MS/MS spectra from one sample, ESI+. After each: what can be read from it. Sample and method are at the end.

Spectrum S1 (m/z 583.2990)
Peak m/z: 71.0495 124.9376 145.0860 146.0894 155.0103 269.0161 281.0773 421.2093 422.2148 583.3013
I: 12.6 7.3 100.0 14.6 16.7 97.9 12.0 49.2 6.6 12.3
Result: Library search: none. Candidate ion formulas, none certain: C25H48N2O11P+ (score 0.24, explains 83%). Low-mass fragments fit 145.0860 C7H13O3+, 71.0495 C4H7O+. Retention 472 s.

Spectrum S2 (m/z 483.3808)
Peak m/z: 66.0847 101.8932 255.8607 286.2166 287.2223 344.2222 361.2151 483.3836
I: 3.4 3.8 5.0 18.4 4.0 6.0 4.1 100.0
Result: Tentative composition C30H52NaO3+. A better scan would help confirm this. Retention 473 s.

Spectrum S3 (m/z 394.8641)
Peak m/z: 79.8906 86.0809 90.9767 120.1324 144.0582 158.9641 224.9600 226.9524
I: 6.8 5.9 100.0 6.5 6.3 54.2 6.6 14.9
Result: Reads as inorganic or metal-containing ion. Confidence 0.80. Retention 543 s.
